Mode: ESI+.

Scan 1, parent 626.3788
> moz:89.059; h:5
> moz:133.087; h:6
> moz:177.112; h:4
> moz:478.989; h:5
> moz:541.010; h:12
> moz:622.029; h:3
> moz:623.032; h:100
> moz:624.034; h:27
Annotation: Low-mass fragments fit 89.059 C4H9O2+. Observed at 4.2 min.

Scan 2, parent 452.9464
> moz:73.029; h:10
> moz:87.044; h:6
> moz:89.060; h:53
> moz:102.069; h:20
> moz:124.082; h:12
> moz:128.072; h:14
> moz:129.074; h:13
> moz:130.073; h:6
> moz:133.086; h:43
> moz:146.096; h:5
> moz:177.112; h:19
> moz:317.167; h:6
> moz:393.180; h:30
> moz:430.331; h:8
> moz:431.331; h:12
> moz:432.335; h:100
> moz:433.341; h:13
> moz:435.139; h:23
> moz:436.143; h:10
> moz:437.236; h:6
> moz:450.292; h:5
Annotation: Low-mass fragments fit 146.096 C10H12N+, 89.060 C4H9O2+, 87.044 C4H7O2+. Observed at 4.3 min.

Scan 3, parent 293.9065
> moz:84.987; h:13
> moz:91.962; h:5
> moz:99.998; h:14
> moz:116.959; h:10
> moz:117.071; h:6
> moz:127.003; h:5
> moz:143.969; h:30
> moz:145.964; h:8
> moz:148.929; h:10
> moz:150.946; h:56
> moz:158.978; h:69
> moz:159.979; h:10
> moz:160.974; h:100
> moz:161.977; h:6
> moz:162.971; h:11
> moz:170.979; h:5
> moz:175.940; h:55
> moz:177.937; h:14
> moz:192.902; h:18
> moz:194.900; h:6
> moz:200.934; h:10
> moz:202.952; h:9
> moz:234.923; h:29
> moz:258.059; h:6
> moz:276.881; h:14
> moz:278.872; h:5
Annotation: Likely inorganic or metal-containing ion. Confidence 0.65. Observed at 4.5 min.

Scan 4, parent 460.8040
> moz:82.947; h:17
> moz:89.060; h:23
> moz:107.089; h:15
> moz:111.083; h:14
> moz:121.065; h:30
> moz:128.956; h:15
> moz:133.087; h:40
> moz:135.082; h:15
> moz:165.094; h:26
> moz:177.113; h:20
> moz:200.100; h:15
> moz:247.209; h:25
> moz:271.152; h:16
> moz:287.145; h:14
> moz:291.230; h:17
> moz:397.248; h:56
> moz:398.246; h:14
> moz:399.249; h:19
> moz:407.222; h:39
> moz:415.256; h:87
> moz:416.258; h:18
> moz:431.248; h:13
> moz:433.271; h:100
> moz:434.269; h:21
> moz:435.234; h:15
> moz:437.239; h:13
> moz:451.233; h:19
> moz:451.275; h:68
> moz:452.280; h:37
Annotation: Low-mass fragments fit 121.065 C8H9O+, 89.060 C4H9O2+. Observed at 6.9 min.

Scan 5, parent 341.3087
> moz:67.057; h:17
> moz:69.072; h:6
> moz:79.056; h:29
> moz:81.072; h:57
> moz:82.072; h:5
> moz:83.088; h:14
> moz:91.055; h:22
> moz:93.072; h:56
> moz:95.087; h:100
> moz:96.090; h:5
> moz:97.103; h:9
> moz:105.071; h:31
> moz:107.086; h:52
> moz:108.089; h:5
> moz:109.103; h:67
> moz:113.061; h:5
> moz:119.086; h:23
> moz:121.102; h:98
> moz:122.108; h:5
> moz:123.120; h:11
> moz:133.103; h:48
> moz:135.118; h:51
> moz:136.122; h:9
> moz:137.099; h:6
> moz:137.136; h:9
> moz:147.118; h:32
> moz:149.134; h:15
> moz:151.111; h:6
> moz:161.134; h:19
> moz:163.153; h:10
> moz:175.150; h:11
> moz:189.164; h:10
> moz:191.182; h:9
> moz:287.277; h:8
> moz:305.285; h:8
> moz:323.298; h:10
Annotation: Low-mass fragments fit 119.086 C9H11+, 107.086 C8H11+. Observed at 7.3 min.

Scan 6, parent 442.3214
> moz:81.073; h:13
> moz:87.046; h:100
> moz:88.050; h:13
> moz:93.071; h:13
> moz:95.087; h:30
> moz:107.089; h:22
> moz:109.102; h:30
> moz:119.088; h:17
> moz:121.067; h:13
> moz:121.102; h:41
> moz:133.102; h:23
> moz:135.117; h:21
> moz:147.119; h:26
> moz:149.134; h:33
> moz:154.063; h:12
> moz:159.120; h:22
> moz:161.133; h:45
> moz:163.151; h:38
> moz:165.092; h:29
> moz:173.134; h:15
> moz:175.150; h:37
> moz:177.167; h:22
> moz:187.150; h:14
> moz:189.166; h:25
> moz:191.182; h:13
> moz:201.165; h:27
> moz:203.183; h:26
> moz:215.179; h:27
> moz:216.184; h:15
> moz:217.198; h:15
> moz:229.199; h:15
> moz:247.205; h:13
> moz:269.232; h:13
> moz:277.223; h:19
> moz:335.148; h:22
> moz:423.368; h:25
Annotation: Low-mass fragments fit 135.117 C10H15+, 109.102 C8H13+. Observed at 7.3 min.

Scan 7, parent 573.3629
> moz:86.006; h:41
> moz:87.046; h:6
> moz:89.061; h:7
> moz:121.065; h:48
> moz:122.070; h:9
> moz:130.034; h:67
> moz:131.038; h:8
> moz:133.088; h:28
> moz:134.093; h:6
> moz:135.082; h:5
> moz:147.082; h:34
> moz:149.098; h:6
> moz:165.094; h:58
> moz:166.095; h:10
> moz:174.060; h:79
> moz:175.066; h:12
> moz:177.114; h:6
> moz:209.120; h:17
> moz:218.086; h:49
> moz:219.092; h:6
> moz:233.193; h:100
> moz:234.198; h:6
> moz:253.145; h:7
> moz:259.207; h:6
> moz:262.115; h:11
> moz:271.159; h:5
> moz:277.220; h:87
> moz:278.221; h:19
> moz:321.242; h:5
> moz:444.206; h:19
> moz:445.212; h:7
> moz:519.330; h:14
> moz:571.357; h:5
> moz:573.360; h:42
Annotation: Precursor loses 3 H2O to 519.330. Low-mass fragments fit 121.065 C8H9O+. Observed at 7.4 min.

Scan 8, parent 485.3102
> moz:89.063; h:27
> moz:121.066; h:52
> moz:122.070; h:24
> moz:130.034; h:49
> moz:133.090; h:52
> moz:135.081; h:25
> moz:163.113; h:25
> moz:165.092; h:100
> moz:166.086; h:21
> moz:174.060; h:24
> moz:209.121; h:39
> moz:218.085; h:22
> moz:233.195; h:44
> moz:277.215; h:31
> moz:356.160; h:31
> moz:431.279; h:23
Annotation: Precursor loses 3 H2O to 431.279. Low-mass fragments fit 135.081 C9H11O+. Observed at 7.5 min.

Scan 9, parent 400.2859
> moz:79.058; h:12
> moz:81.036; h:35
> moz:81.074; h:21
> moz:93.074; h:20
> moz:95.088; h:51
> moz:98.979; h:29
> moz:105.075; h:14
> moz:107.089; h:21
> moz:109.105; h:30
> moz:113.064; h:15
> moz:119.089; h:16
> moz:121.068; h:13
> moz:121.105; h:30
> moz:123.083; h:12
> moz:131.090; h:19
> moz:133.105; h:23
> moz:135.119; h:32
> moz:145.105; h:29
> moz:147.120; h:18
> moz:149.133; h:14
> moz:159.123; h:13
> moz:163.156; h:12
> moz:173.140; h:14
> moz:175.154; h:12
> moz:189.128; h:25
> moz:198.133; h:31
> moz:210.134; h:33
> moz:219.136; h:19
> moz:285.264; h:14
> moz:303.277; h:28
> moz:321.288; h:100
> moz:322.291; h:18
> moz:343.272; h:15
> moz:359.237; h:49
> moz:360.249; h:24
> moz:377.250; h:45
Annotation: Low-mass fragments fit 173.140 C7H17N4O+, 163.156 C6H19N4O+. Observed at 8.0 min.

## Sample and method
Source: Homo sapiens
Acquired on: maXis
Preparation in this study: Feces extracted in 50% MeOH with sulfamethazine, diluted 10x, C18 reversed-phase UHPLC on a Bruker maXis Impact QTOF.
Material: feces
Treatment: with buffer
Method: C18 RP-UHPLC, Bruker maXis Impact
Extract: 50% methanol
Clinical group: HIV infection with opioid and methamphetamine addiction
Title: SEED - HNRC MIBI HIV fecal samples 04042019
